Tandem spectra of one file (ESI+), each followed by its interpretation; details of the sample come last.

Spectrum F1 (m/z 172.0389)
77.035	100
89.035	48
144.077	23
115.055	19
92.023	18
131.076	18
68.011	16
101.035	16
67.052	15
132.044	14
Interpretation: Tentative composition C10H6NO2+. This scan alone may not settle the call. Some main peaks are unassigned, so the spectrum may be mixed. Retention 98 s.

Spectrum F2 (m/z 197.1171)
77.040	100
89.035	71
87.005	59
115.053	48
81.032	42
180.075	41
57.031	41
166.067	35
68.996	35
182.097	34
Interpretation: Tentative composition C11H17O3+. Some main peaks are unassigned, so the spectrum may be mixed. Retention 104 s.

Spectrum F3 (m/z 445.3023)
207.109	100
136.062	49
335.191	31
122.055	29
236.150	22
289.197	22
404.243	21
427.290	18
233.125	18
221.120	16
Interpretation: Losses from the precursor: H2O to 427.290. No formula scored well. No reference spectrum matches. Retention 108 s.

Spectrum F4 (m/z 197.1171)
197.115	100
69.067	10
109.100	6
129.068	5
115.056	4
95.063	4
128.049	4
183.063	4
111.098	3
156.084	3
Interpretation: Tentative composition C11H17O3+. This scan alone may not settle the call. Retention 104 s.

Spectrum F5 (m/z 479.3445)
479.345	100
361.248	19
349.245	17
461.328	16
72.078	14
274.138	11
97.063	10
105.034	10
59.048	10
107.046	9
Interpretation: Fragments with one fitting formula: 59.048 C3H7O+. No formula scored well. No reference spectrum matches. Retention 106 s.

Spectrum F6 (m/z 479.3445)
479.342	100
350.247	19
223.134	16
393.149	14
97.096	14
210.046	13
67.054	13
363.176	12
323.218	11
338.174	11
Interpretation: Fragments with one fitting formula: 67.054 C5H7+. No formula scored well. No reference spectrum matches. Retention 105 s.

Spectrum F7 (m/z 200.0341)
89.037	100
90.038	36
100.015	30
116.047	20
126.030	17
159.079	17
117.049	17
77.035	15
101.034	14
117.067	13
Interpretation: Ion formula C11H6NO3+; adduct and structure open. This scan alone may not settle the call. Some main peaks are unassigned, so the spectrum may be mixed. Retention 98 s.

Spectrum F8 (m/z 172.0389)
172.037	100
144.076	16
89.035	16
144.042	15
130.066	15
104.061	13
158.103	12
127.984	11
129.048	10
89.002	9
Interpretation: Tentative composition C10H6NO2+. This scan alone may not settle the call. Retention 98 s.

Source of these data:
Source: Antarctic bacteria
Acquired on: Agilent QTOF
Preparation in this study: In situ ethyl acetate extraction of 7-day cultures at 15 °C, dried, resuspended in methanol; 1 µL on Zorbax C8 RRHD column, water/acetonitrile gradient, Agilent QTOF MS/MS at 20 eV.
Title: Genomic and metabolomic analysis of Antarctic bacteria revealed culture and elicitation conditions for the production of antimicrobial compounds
